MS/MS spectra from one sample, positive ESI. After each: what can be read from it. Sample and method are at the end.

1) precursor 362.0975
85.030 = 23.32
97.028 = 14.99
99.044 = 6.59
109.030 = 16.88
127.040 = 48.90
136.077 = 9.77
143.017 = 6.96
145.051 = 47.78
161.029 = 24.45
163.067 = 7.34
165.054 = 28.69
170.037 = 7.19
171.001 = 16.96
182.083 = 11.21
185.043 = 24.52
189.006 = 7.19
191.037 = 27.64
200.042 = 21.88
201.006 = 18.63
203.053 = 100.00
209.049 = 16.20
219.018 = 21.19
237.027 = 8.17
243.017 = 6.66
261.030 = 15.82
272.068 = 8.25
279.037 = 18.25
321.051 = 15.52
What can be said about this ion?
Low-mass fragments fit 145.051 C7H5N4+, 136.077 C8H10NO+, 127.040 C6H7O3+, 99.044 C5H7O2+. Eluted at 22 s.

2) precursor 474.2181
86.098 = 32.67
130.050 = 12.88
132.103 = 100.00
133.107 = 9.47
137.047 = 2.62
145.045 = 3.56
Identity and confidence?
Low-mass fragments fit 132.103 C6H14NO2+, 130.050 C5H8NO3+. Eluted at 23 s.

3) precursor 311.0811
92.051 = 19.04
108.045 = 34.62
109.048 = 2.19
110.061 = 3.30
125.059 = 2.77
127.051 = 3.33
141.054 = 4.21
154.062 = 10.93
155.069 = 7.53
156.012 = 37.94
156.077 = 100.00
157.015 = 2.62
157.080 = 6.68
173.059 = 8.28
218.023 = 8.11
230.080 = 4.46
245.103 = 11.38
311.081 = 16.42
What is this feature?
[M+H]+ of C12H14N4O4S, probably Sulfadimethoxine, COc1cc(NS(=O)(=O)c2ccc(N)cc2)nc(OC)n1. Class: Benzene and substituted derivatives. (p = 0.79). Eluted at 262 s.
Peak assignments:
- 311.081: C12H15N4O4S+ (precursor)
- 245.103: C12H13N4O2+ (H2O2S lost)
- 218.023: C6H8N3O4S+ from *S(=O)(=O)Nc1cc(OC)nc(OC)n1
- 156.077: C6H10N3O2+ from *Nc1cc(OC)nc(OC)n1
- 156.012: C6H6NO2S+ from *S(=O)(=O)c1ccc(N)cc1
- 154.062: C6H8N3O2+ from *Nc1cc(OC)nc(OC)n1
- 108.045: C6H6NO+
- 92.051: C6H6N+ from *c1ccc(N)cc1
Candidates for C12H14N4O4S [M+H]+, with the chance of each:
- Sulfadimethoxine, COc1cc(NS(=O)(=O)c2ccc(N)cc2)nc(OC)n1: 79%
- sulphamoprine, COc1cc(OC)nc(NS(=O)(=O)c2ccc(N)cc2)n1: 9%
- Sulfadoxine, COc1ncnc(NS(=O)(=O)c2ccc(N)cc2)c1OC: 5%
- not listed: 7%

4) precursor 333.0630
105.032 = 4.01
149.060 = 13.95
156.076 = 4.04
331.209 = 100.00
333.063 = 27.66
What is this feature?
Composition C12H14N4NaO4S+; not identified further. This ion alone may not settle the call. Some main peaks are unassigned, so the spectrum may be mixed. Eluted at 262 s.

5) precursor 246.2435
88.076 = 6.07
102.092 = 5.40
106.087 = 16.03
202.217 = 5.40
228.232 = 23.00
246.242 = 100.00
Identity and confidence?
Composition C14H32NO2+; not identified further. Class: Fatty Acyls. (p = 1.00). Eluted at 304 s.
Peak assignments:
- 246.242: C14H32NO2+ (precursor)
- 202.217: C12H28NO+ (C2H4O lost)

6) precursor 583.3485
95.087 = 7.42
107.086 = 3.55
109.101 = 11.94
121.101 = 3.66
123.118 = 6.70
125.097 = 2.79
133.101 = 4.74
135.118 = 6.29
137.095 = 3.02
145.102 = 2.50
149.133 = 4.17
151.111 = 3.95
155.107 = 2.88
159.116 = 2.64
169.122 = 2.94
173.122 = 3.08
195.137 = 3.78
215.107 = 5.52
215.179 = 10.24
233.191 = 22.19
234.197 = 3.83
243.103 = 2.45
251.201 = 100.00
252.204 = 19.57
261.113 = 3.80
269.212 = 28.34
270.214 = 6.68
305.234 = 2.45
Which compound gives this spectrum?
Tentative composition C31H51O10+. (p = 0.74). Eluted at 310 s.
Peak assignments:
- 269.212: C16H29O3+
- 251.201: C16H27O2+
- 233.191: C16H25O+
- 215.107: C14H15O2+
- 149.133: C11H17+
- 135.118: C10H15+
- 133.101: C10H13+
- 123.118: C9H15+
- 109.101: C8H13+
- 95.087: C7H11+

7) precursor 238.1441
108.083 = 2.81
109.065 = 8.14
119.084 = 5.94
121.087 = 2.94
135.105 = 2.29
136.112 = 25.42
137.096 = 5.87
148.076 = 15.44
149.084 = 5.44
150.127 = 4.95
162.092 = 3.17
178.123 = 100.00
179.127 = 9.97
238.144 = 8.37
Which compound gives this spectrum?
Likely formula C13H19NO3 ([M+H]+, ion C13H20NO3+). (p = 0.86). Eluted at 325 s.
Peak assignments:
- 238.144: C13H20NO3+ (precursor)
- 178.123: C11H16NO+ (C2H4O2 lost)
- 148.076: C9H10NO+ (C4H10O2 lost)
- 137.096: C9H13O+ (C4H7NO2 lost)
- 136.112: C9H14N+ (C4H6O3 lost)
- 109.065: C7H9O+ (C6H11NO2 lost)

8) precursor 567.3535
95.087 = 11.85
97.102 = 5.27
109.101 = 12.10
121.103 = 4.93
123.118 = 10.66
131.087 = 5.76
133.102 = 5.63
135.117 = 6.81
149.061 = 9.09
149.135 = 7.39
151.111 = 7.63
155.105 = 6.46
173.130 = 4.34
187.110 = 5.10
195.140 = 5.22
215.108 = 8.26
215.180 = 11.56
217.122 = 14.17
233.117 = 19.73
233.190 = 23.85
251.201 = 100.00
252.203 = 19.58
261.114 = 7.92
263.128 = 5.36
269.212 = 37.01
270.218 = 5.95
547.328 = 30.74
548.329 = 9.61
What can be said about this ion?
Low-mass fragments fit 135.117 C10H15+, 133.102 C10H13+, 123.118 C9H15+, 109.101 C8H13+. Eluted at 347 s.

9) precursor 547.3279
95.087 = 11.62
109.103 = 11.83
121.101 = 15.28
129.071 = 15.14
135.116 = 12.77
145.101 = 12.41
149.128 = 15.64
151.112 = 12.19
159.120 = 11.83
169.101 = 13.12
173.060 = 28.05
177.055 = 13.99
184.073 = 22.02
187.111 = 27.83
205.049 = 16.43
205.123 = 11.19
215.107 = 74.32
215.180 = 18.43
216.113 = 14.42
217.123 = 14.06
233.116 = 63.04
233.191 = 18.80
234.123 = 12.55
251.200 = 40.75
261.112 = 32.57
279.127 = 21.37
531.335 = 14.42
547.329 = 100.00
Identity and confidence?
Low-mass fragments fit 151.112 C10H15O+. Eluted at 356 s.

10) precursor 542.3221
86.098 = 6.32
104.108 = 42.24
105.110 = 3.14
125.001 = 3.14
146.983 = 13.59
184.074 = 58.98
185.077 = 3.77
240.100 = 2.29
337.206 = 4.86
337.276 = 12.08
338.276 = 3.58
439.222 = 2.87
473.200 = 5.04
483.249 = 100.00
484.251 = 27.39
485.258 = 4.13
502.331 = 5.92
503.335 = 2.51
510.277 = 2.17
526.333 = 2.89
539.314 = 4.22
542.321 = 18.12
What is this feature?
Probably LPC 18:2, C26H50NO7P, as [M+Na]+. (p = 0.81). Eluted at 410 s.
Peak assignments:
- 502.331: C26H49NO6P+ (HNaO lost)
- 483.249: C23H41NaO7P+ (C3H9N lost)
- 337.276: C21H37O3+
- 146.983: C2H5NaO4P+
- 104.108: C5H14NO+

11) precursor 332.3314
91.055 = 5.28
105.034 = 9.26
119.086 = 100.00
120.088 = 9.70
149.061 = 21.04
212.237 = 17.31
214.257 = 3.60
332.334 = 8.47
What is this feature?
Likely dodecyl-[(4-ethylphenyl)methyl]-dimethylazanium, CCCCCCCCCCCC[N+](C)(C)Cc1ccc(CC)cc1 or a close isomer (C23H42N, [M]+). Class: Benzene and substituted derivatives. (p = 0.75). Eluted at 448 s.
Peak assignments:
- 332.334: C23H42N+ (precursor)
- 212.237: C14H30N+ (C9H12 lost)
- 119.086: C9H11+
- 91.055: C7H7+
Candidates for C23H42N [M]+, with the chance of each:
- dodecyl-[(4-ethylphenyl)methyl]-dimethylazanium, CCCCCCCCCCCC[N+](C)(C)Cc1ccc(CC)cc1: 75%
- not listed: 25%

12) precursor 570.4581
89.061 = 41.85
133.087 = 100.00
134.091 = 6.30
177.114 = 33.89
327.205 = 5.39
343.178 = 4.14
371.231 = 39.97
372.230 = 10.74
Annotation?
Likely formula C29H60O9 ([M+NH4]+, ion C29H64NO9+). Class: Organooxygen compounds. This scan alone may not settle the call. (p = 0.86). Eluted at 487 s.
Peak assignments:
- 177.114: C8H17O4+
- 133.087: C6H13O3+
- 89.061: C4H9O2+
Candidates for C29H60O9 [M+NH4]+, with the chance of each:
- CCCCCCCCCCCC(C)OCCOCCOCCOCCOCCOCCOCCOCCO: 22%
- CCCCCCCCCCCCCOCCOCCOCCOCCOCCOCCOCCOCCO: 15%
- not listed: 63%

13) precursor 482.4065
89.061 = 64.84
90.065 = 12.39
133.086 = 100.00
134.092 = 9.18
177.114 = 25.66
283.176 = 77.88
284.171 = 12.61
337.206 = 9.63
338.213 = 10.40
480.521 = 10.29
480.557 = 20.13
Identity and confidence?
Likely formula C25H52O7 ([M+NH4]+, ion C25H56NO7+). Class: Organooxygen compounds. (p = 0.85). Eluted at 489 s.
Peak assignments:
- 284.171: C11H26NO7+ (C14H30 lost)
- 283.176: C12H27O7+ (C13H29N lost)
Candidates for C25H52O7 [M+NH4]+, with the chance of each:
- CCCCCCCCCCCCCOCCOCCOCCOCCOCCOCCO: 27%
- CCCCCCCCCCCC(C)OCCOCCOCCOCCOCCOCCO (in silico): 8%
- not listed: 65%

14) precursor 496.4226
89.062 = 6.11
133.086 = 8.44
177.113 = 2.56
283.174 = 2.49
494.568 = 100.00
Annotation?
Tentative composition C26H58NO7+. This scan alone may not settle the call. Some main peaks are unassigned, so the spectrum may be mixed. Eluted at 512 s.

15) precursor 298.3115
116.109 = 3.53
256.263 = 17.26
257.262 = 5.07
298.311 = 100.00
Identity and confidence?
Composition C19H40NO+; not identified further. This scan alone may not settle the call. Eluted at 556 s.

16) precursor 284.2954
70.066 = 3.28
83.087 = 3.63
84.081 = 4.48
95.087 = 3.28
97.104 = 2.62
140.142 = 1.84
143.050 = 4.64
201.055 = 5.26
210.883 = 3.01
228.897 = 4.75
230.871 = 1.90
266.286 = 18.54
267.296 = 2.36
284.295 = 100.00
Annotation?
Likely formula C18H37NO ([M+H]+, ion C18H38NO+). Eluted at 592 s.

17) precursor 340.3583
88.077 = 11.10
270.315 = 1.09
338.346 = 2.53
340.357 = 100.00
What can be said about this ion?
Composition C22H46NO+; not identified further. This scan alone may not settle the call. Eluted at 600 s.

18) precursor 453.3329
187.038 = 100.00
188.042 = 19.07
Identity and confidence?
Tentative composition C28H46NaO3+. This ion alone may not settle the call. (p = 0.62). Eluted at 640 s.
Peak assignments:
- 187.038: C9H8NaO3+

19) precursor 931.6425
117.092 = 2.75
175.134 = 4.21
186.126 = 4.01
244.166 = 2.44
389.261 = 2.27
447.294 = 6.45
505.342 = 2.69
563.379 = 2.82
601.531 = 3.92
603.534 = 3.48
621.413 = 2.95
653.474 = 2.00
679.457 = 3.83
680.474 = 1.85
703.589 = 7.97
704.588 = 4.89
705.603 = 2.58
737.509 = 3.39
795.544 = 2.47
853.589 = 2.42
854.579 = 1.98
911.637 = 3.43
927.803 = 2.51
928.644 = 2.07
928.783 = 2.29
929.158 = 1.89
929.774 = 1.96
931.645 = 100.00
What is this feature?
Neutral losses: HF to 911.637. Low-mass fragments fit 117.092 C6H13O2+. Eluted at 669 s.

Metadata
Source given for the study: food metagenome
Mass spectrometer: maXis
Preparation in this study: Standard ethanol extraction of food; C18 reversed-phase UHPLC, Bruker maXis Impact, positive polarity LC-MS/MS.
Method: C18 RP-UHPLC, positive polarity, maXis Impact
Material: food
Extract: ethanol
Food item: red jelly bean
Project: GFOP - Food - Plate9 complex
Keywords: Global FoodOmics, GFOP, food, complex, metabolome, microbiome
MassIVE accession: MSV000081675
